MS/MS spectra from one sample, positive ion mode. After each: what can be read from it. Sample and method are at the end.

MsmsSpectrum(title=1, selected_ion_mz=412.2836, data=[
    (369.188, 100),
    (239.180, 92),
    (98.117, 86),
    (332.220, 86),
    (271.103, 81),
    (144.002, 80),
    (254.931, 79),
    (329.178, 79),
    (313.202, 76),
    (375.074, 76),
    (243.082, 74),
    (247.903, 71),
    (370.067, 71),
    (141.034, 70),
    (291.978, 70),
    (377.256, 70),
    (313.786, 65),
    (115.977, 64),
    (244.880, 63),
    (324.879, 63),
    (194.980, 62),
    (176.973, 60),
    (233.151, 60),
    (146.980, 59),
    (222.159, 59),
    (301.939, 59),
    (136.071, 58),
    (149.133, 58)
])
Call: Best ion formula, uncertain: C26H38NO3+. Possibly formed in the source. RT = 6.2 min

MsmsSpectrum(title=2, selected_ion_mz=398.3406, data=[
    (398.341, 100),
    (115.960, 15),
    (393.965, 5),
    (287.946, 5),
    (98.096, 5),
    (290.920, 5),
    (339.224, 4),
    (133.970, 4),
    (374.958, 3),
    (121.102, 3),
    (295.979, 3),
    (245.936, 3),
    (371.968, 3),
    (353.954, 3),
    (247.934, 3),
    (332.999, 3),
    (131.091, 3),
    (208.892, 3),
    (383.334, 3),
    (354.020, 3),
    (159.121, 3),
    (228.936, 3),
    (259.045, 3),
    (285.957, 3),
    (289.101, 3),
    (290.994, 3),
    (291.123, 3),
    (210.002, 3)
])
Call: Small ions: 121.102 C9H13+, 98.096 C6H12N+. RT = 6.3 min

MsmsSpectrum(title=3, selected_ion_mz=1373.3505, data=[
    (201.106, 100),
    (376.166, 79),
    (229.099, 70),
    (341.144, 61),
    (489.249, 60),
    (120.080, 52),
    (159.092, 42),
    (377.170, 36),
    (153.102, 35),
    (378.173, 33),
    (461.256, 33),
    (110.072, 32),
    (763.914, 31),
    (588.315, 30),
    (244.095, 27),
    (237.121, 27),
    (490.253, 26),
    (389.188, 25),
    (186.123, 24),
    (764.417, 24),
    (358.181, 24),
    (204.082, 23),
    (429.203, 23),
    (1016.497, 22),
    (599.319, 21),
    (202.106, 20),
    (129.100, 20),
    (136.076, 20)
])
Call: Small ions: 136.076 C8H10NO+. Often a marker: 136.076 (tyrosine immonium); isomers are possible. RT = 6.3 min

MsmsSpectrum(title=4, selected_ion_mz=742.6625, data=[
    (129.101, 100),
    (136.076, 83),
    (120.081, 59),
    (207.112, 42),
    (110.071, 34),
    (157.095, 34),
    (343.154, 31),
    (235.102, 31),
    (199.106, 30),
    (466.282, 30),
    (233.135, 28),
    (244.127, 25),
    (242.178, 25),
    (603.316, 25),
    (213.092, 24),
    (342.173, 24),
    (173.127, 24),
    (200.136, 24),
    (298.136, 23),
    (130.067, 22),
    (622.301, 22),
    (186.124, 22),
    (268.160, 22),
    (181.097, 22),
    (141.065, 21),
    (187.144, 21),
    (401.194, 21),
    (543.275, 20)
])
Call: Small ions: 136.076 C8H10NO+. Often a marker: 136.076 (tyrosine immonium); isomers are possible. RT = 6.4 min

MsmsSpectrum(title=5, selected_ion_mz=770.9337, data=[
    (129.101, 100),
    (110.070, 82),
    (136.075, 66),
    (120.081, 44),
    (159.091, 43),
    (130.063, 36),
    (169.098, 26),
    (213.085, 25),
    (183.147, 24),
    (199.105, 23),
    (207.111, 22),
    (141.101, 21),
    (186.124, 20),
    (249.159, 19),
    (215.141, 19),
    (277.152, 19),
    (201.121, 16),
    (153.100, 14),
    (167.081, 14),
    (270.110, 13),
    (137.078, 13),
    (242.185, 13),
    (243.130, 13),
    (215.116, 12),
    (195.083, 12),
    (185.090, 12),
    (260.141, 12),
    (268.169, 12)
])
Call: Unassigned. RT = 6.5 min

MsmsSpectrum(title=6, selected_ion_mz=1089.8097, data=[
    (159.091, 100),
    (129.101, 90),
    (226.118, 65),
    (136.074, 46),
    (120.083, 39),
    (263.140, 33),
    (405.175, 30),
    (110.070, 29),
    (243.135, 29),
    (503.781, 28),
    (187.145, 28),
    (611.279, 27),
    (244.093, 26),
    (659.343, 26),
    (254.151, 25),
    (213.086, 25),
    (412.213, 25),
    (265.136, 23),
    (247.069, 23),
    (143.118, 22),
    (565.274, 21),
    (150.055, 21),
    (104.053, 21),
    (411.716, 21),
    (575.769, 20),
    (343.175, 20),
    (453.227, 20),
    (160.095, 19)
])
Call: Small ions: 159.091 C10H11N2+, 143.118 C7H15N2O+. Often a marker: 159.091 (tryptophan immonium); isomers are possible. RT = 6.5 min

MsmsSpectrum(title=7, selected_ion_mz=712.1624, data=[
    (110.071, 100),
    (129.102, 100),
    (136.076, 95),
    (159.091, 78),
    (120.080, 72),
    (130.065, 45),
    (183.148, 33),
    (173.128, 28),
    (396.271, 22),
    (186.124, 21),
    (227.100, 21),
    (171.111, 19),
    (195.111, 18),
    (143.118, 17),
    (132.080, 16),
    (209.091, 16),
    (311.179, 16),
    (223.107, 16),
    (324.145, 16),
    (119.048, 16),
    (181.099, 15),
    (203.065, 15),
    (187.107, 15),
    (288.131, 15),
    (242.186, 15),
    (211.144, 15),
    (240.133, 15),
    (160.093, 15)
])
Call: Small ions: 143.118 C7H15N2O+, 132.080 C9H10N+, 130.065 C9H8N+. Often a marker: 130.065 (indole methylene); isomers are possible. RT = 6.5 min

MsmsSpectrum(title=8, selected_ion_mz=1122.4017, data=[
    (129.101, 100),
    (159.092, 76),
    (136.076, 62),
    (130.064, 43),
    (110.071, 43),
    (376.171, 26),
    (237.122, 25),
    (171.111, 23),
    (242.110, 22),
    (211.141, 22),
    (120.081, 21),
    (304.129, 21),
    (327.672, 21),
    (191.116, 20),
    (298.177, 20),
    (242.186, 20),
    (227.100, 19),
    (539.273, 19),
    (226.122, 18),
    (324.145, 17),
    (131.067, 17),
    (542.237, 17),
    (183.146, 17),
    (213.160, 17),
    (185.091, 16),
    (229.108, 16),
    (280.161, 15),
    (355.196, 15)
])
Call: Small ions: 136.076 C8H10NO+, 130.064 C9H8N+. Often a marker: 136.076 (tyrosine immonium), 130.064 (indole methylene); isomers are possible. RT = 6.5 min

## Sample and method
Sample origin: Homo sapiens
Mass spectrometer: maXis
Preparation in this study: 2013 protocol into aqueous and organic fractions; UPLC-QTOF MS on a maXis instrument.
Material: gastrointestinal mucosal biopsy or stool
Method: aqueous extract, maXis
Dataset: Human dataset
